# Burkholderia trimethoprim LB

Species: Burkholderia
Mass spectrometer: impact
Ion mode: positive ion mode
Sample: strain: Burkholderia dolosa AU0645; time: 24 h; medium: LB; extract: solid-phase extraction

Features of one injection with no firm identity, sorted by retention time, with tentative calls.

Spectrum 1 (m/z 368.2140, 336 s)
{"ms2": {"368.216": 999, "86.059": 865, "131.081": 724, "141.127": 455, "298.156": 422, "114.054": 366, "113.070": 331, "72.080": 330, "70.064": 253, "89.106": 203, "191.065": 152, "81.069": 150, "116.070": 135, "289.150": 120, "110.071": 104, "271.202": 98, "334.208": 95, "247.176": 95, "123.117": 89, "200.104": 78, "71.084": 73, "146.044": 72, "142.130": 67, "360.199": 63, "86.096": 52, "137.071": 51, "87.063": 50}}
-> Small ions: 141.127 C9H17O+, 131.081 C5H11N2O2+, 123.117 C9H15+, 116.070 C5H10NO2+, 114.054 C5H8NO2+, 113.070 C5H9N2O+, 110.071 C5H8N3+, 89.106 C4H13N2+, 86.096 C5H12N+, 86.059 C4H8NO+, 81.069 C6H9+, 72.080 C4H10N+, 71.084 C5H11+, 70.064 C4H8N+. Possible markers: 70.064 (proline immonium).

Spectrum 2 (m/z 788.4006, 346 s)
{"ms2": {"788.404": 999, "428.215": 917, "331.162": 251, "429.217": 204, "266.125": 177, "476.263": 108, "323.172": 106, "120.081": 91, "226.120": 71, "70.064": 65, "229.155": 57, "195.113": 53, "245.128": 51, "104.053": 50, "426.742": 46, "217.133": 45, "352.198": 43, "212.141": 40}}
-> Small ions: 70.064 C4H8N+.

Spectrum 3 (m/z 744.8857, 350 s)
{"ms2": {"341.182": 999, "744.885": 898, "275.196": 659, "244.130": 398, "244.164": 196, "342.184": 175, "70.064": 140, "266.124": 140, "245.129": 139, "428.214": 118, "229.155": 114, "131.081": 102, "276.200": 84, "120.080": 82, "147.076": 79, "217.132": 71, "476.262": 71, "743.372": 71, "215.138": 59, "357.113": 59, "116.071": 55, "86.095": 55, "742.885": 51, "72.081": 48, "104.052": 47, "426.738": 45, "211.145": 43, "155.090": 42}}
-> Small ions: 131.081 C5H11N2O2+, 116.071 C5H10NO2+, 70.064 C4H8N+.

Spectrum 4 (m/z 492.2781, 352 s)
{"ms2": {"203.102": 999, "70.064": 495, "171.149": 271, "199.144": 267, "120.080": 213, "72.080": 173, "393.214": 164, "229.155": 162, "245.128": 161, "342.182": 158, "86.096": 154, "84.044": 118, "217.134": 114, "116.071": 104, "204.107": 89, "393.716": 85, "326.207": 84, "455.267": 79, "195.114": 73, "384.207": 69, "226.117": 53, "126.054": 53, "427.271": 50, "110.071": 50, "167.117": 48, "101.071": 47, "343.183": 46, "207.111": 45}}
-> Small ions: 171.149 C9H19N2O+, 126.054 C6H8NO2+, 116.071 C5H10NO2+, 86.096 C5H12N+, 84.044 C4H6NO+, 72.080 C4H10N+, 70.064 C4H8N+. Possible markers: 86.096 (leucine or isoleucine immonium), 70.064 (proline immonium).

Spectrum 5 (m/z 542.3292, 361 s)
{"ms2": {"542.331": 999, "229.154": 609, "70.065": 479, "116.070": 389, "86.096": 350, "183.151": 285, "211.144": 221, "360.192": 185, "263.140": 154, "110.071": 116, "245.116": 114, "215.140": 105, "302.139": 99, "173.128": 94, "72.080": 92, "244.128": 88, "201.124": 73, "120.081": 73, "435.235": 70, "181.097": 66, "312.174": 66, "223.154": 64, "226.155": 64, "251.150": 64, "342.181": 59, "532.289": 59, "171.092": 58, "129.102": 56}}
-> Small ions: 116.070 C5H10NO2+, 86.096 C5H12N+, 72.080 C4H10N+, 70.065 C4H8N+. Possible markers: 86.096 (leucine or isoleucine immonium), 70.065 (proline immonium).

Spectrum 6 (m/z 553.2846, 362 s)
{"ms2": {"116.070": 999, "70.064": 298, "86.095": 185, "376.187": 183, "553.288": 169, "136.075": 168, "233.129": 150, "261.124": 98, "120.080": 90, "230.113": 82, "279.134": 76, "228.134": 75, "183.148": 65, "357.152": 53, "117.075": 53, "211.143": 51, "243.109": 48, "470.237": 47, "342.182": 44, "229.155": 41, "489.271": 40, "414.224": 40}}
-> Small ions: 116.070 C5H10NO2+, 86.095 C5H12N+, 70.064 C4H8N+. Possible markers: 86.095 (leucine or isoleucine immonium), 70.064 (proline immonium).

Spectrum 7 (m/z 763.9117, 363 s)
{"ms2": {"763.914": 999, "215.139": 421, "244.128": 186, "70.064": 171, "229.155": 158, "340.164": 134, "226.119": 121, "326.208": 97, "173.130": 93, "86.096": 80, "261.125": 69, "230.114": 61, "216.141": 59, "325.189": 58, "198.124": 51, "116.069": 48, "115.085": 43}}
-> Small ions: 115.085 C5H11N2O+, 86.096 C5H12N+, 70.064 C4H8N+. Possible markers: 86.096 (leucine or isoleucine immonium), 70.064 (proline immonium).

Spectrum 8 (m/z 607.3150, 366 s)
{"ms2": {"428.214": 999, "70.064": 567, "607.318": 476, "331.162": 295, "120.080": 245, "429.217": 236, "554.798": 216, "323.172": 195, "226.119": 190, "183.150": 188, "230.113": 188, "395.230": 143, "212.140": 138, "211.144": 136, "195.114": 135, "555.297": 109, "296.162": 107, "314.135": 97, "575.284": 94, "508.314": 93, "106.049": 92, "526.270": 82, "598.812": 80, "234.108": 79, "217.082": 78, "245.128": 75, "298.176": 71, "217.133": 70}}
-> Small ions: 106.049 C3H8NO3+, 70.064 C4H8N+. Possible markers: 70.064 (proline immonium).

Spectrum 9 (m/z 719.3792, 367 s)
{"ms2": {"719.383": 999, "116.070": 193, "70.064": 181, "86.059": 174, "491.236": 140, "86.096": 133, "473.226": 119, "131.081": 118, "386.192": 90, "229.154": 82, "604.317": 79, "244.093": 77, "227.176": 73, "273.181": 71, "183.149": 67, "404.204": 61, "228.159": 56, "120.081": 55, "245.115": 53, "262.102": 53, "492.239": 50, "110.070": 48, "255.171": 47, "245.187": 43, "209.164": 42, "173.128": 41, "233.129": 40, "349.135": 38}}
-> Small ions: 131.081 C5H11N2O2+, 116.070 C5H10NO2+, 110.070 C5H8N3+, 86.096 C5H12N+, 86.059 C4H8NO+, 70.064 C4H8N+. Possible markers: 110.070 (histidine immonium), 86.096 (leucine or isoleucine immonium), 70.064 (proline immonium).

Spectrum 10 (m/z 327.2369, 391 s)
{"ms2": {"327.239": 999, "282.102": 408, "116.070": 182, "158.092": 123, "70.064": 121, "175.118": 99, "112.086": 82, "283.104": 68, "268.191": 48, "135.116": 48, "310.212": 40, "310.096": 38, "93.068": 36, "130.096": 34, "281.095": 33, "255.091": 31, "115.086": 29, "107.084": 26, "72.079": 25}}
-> Likely formula C16H30N4O3 ([M+H]+, ion C16H31N4O3+). Estimated probability 0.90.
Assigned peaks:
- m/z 327.239 C16H31N4O3+ precursor
- m/z 310.212 C16H28N3O3+ (loss of NH3)
- m/z 268.191 C15H26NO3+ (loss of CH5N3)
- m/z 175.118 C6H15N4O2+ (loss of C10H16O)
- m/z 158.092 C6H12N3O2+ (loss of C10H19NO)
- m/z 135.116 C10H15+ (loss of C6H16N4O3)
- m/z 130.096 C5H12N3O+ (loss of C11H19NO2)
- m/z 116.070 C5H10NO2+
- m/z 115.086 C5H11N2O+
- m/z 112.086 C5H10N3+
- m/z 70.064 C4H8N+

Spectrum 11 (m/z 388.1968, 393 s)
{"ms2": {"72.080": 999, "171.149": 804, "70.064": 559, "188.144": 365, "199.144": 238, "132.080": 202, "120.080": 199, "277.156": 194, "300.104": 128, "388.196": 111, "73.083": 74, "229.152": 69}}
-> Small ions: 171.149 C9H19N2O+, 132.080 C9H10N+, 72.080 C4H10N+, 70.064 C4H8N+. Possible markers: 70.064 (proline immonium).

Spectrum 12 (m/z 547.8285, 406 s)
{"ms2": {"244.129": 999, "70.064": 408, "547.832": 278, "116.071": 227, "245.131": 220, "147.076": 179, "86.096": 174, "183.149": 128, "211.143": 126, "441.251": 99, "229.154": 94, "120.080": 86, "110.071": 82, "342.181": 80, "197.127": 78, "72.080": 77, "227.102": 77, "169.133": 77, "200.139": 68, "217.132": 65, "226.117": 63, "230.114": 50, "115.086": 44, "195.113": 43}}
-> Small ions: 169.133 C9H17N2O+, 116.071 C5H10NO2+, 110.071 C5H8N3+, 86.096 C5H12N+, 72.080 C4H10N+, 70.064 C4H8N+. Possible markers: 86.096 (leucine or isoleucine immonium), 70.064 (proline immonium).

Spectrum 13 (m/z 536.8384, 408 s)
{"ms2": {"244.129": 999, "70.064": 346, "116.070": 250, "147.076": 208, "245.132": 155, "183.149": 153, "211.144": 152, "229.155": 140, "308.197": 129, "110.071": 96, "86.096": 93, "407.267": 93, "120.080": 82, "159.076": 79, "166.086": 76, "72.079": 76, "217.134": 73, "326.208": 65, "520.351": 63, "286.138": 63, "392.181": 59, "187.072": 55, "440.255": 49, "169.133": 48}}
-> Small ions: 147.076 C5H11N2O3+, 116.070 C5H10NO2+, 110.071 C5H8N3+, 86.096 C5H12N+, 70.064 C4H8N+. Possible markers: 70.064 (proline immonium).

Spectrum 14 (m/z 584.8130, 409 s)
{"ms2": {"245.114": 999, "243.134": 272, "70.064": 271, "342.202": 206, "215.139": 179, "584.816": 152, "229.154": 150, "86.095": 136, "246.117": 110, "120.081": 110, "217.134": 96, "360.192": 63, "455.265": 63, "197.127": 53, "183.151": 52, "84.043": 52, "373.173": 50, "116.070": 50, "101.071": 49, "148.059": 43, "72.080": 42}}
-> Small ions: 116.070 C5H10NO2+, 86.095 C5H12N+, 70.064 C4H8N+. Possible markers: 70.064 (proline immonium).

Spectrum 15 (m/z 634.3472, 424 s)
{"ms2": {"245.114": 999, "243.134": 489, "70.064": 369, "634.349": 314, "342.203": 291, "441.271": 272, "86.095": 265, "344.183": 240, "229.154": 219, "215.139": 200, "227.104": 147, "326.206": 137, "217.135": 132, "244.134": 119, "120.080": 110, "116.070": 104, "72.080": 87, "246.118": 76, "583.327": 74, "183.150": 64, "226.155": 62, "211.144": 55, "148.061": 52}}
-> Small ions: 116.070 C5H10NO2+, 86.095 C5H12N+, 72.080 C4H10N+, 70.064 C4H8N+. Possible markers: 86.095 (leucine or isoleucine immonium), 70.064 (proline immonium).

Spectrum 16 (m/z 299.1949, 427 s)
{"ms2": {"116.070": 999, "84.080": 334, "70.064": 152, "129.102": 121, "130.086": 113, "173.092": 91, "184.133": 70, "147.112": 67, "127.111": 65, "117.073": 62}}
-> [M+H]+ of C15H26N2O4; probably 1-[2-(octanoylamino)acetyl]pyrrolidine-2-carboxylic acid, CCCCCCCC(=O)NCC(=O)N1CCCC1C(=O)O or a near isomer. Estimated probability 0.76.
Structure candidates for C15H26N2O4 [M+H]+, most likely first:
- 1-[2-(octanoylamino)acetyl]pyrrolidine-2-carboxylic acid, CCCCCCCC(=O)NCC(=O)N1CCCC1C(=O)O 76%
- other 24%
Assigned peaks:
- m/z 184.133 C10H18NO2+ (loss of C5H9NO2)
- m/z 173.092 C7H13N2O3+ (loss of C8H14O)
- m/z 147.112 C6H15N2O2+ (loss of C9H12O2)
- m/z 130.086 C6H12NO2+ (loss of C9H15NO2)
- m/z 129.102 C6H13N2O+ (loss of C9H14O3)
- m/z 127.111 C8H15O+ (loss of C7H12N2O3)
- m/z 116.070 C5H10NO2+ (loss of C10H17NO2)
- m/z 84.080 C5H10N+
- m/z 70.064 C4H8N+

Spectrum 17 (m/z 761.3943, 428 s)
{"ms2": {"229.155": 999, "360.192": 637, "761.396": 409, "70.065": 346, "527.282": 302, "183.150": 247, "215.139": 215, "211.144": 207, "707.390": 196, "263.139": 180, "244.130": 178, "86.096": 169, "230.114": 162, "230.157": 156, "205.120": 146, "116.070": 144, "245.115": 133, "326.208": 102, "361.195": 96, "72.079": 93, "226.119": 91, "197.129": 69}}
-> Small ions: 116.070 C5H10NO2+, 86.096 C5H12N+, 70.065 C4H8N+. Possible markers: 86.096 (leucine or isoleucine immonium), 70.065 (proline immonium).

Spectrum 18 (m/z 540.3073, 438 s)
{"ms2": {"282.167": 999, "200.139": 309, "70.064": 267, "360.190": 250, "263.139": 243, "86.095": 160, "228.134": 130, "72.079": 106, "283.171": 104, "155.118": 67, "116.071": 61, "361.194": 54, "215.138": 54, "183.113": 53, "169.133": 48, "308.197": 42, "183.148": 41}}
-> Small ions: 155.118 C8H15N2O+, 116.071 C5H10NO2+, 86.095 C5H12N+, 70.064 C4H8N+. Possible markers: 86.095 (leucine or isoleucine immonium), 70.064 (proline immonium).

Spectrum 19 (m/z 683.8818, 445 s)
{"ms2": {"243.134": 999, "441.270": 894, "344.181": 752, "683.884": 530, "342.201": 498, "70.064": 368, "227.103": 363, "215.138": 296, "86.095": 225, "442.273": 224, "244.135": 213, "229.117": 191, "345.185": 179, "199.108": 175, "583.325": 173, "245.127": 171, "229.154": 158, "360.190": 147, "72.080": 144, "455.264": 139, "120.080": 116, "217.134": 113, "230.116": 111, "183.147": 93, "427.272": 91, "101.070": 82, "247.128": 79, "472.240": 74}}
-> Small ions: 101.070 C4H9N2O+, 86.095 C5H12N+, 72.080 C4H10N+, 70.064 C4H8N+. Possible markers: 86.095 (leucine or isoleucine immonium), 70.064 (proline immonium).

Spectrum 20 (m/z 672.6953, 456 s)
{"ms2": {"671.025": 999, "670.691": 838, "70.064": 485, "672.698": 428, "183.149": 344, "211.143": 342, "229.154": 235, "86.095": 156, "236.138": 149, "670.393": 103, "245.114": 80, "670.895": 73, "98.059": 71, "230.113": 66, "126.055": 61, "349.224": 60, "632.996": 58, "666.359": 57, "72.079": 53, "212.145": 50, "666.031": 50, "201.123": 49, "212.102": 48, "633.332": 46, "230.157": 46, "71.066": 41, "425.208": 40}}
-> Small ions: 126.055 C6H8NO2+, 86.095 C5H12N+, 70.064 C4H8N+. Possible markers: 86.095 (leucine or isoleucine immonium), 70.064 (proline immonium).

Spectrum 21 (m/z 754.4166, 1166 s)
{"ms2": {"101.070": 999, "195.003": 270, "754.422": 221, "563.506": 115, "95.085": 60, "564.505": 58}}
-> Small ions: 101.070 C4H9N2O+, 95.085 C7H11+.
